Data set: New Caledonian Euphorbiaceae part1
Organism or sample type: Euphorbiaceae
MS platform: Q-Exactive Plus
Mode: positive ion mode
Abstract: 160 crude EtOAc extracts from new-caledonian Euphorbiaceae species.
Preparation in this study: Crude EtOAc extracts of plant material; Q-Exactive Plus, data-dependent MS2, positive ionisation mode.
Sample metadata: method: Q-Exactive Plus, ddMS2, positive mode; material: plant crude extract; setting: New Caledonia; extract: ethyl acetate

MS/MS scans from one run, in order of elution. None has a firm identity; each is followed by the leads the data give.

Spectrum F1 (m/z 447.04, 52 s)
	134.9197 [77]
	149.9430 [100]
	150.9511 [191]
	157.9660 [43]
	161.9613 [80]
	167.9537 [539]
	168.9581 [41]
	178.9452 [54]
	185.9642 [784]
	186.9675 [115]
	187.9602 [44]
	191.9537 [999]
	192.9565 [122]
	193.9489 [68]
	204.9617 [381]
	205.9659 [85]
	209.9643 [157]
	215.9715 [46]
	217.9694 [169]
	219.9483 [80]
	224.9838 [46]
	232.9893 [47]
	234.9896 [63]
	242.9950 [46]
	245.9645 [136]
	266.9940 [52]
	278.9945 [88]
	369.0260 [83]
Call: Probably not a sample metabolite as such: iron adduct ion, FeC14H21N3O8S+.

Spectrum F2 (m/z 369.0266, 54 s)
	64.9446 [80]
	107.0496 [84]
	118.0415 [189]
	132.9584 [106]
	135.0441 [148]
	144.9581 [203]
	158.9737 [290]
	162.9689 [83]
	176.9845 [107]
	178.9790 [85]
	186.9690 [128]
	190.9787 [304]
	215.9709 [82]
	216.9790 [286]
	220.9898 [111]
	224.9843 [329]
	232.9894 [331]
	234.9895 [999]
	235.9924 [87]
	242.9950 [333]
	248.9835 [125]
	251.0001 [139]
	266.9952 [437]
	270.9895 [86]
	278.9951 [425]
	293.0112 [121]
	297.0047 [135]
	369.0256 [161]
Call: Probably not a sample metabolite as such: iron adduct ion, FeC14H17O8+.

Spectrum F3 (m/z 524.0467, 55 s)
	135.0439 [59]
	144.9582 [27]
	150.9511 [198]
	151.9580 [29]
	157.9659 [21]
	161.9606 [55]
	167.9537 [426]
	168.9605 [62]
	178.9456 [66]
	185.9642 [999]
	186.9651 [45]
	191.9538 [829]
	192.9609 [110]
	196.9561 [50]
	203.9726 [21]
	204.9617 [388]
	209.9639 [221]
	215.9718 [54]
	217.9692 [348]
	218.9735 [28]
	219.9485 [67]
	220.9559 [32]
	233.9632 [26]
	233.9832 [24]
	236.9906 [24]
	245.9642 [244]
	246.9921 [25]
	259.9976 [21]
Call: Likely inorganic or metal-containing ion.

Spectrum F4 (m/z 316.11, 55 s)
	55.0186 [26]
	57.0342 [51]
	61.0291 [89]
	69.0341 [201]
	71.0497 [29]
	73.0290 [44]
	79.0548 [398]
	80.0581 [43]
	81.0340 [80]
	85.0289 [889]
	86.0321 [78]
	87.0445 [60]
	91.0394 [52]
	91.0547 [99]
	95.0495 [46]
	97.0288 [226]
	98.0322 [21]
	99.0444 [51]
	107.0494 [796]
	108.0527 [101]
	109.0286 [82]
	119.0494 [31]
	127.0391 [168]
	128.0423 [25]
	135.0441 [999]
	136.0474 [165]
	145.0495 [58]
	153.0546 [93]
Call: Tentative composition C14H19O8+. The selected precursor is its M+1 isotope peak.

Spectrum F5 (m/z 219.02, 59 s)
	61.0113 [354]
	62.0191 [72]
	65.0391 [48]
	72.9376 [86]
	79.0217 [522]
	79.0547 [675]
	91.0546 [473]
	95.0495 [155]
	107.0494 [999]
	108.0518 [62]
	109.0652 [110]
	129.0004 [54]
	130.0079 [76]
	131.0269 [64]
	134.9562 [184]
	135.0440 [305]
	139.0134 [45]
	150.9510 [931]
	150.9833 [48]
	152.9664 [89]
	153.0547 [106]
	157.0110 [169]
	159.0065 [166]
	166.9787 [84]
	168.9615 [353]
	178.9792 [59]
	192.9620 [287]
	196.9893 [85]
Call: Low-mass fragments fit 107.0494 C7H7O+, 91.0546 C7H7+. Possible markers: 91.0546 (benzyl or tropylium). No formula scored well. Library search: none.

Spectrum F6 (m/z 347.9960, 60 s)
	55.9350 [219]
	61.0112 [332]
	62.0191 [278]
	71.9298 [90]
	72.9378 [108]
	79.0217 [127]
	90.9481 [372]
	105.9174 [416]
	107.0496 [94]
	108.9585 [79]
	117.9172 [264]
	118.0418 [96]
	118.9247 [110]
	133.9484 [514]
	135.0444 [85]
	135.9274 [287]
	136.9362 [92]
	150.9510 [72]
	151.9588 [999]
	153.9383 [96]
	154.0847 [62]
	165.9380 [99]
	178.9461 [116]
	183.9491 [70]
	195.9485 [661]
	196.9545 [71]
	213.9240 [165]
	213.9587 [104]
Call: Likely inorganic or metal-containing ion.

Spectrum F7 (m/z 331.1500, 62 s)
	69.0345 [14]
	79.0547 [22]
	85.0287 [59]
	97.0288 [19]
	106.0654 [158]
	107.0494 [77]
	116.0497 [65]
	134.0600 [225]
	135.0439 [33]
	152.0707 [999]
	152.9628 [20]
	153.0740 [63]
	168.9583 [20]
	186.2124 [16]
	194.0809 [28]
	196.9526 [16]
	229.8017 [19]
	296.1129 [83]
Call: Low-mass fragments fit 152.0707 C8H10NO2+, 116.0497 C8H6N+, 107.0494 C7H7O+, 106.0654 C7H8N+, 85.0287 C4H5O2+. No formula scored well. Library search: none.

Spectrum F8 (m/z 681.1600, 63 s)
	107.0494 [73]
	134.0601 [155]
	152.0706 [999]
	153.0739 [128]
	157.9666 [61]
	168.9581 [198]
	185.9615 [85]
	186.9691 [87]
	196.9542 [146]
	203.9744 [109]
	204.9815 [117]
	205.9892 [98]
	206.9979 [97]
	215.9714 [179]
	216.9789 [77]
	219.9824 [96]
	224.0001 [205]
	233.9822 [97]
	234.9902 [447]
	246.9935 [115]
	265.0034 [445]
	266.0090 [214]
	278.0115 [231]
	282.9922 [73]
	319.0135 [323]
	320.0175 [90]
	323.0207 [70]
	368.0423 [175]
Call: Low-mass fragments fit 152.0706 C8H10NO2+, 107.0494 C7H7O+. No formula scored well. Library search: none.

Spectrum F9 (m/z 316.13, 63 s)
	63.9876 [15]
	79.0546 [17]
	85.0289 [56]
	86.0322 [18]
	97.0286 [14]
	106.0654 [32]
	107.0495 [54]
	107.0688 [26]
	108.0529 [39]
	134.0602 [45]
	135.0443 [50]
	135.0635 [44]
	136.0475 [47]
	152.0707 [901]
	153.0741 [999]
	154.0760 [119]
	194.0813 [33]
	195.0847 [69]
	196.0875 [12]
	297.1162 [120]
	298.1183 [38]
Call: Low-mass fragments fit 152.0707 C8H10NO2+, 107.0495 C7H7O+, 85.0289 C4H5O2+. No formula scored well. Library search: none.

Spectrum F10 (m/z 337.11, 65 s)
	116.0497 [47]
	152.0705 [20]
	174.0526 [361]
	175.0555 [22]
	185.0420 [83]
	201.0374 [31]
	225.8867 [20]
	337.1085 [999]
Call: Low-mass fragments fit 152.0705 C8H10NO2+, 116.0497 C8H6N+. No formula scored well. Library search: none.

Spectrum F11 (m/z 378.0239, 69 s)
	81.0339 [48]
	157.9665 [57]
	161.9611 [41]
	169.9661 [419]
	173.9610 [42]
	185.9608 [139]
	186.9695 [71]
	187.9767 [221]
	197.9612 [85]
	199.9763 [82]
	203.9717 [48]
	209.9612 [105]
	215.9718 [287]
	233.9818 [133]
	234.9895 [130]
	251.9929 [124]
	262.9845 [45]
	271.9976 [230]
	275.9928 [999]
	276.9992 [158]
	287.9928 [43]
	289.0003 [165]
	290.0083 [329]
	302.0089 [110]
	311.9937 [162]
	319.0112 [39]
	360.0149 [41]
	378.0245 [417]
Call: No formula scored well. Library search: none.

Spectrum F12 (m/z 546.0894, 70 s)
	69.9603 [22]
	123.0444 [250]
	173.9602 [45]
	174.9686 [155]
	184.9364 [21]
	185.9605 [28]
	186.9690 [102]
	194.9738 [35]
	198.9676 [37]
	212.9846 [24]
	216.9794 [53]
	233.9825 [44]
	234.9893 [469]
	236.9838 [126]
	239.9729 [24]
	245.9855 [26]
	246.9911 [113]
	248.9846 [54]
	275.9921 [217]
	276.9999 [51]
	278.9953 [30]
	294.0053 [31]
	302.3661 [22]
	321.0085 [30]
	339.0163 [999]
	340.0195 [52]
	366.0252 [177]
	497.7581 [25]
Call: Low-mass fragments fit 123.0444 C7H7O2+. No formula scored well. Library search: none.

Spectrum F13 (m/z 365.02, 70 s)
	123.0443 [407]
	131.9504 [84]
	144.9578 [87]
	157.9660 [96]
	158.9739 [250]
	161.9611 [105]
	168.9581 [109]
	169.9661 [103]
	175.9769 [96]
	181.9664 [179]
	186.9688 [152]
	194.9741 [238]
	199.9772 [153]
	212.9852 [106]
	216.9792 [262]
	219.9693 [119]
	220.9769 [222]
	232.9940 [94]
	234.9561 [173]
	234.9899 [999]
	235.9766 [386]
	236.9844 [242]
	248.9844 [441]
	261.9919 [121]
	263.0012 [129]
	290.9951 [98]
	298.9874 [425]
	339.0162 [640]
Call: Likely inorganic or metal-containing ion.

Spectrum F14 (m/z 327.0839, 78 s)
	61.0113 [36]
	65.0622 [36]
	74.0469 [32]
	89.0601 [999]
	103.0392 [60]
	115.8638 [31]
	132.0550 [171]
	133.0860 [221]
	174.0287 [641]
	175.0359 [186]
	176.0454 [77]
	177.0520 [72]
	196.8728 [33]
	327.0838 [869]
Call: Low-mass fragments fit 103.0392 C4H7O3+, 89.0601 C4H9O2+. Possible markers: 89.0601 (polyethylene glycol unit). No formula scored well. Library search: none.

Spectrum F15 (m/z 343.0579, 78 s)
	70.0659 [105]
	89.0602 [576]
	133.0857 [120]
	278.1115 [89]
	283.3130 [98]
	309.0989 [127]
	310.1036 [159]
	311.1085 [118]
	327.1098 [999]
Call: Low-mass fragments fit 89.0602 C4H9O2+. Possible markers: 89.0602 (polyethylene glycol unit). No formula scored well. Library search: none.

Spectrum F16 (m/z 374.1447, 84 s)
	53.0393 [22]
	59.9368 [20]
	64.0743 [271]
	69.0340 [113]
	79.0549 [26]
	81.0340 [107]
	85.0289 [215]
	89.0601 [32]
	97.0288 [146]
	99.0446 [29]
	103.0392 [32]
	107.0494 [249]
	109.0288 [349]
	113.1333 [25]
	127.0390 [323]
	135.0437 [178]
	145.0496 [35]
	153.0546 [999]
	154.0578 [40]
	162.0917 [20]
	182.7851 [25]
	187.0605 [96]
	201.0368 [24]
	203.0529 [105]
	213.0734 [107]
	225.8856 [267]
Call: Low-mass fragments fit 153.0546 C8H9O3+, 127.0390 C6H7O3+, 109.0288 C6H5O2+, 107.0494 C7H7O+, 97.0288 C5H5O2+, 85.0289 C4H5O2+, 81.0340 C5H5O+, 69.0340 C4H5O+. No formula scored well. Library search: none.

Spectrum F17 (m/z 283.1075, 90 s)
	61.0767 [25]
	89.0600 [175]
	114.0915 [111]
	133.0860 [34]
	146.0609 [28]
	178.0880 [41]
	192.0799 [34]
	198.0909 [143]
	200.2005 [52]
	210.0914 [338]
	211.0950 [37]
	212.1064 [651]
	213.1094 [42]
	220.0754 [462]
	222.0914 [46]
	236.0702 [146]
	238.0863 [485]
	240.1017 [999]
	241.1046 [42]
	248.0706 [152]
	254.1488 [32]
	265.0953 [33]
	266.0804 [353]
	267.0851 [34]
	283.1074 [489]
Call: Low-mass fragments fit 114.0915 C6H12NO+, 89.0600 C4H9O2+. Possible markers: 89.0600 (polyethylene glycol unit). No formula scored well. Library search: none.

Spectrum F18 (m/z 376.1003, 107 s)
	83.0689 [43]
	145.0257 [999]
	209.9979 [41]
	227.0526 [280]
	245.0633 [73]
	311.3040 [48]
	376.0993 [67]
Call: No formula scored well. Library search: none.

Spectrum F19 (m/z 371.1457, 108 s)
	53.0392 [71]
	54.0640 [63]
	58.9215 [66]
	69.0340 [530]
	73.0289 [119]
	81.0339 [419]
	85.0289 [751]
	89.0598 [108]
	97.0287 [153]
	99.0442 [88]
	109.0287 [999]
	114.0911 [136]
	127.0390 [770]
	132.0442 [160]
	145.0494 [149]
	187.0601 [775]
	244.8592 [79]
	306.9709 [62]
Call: Low-mass fragments fit 127.0390 C6H7O3+, 114.0911 C6H12NO+, 109.0287 C6H5O2+, 99.0442 C5H7O2+, 97.0287 C5H5O2+, 89.0598 C4H9O2+, 85.0289 C4H5O2+, 81.0339 C5H5O+, 73.0289 C3H5O2+, 69.0340 C4H5O+, 53.0392 C4H5+. No formula scored well. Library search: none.
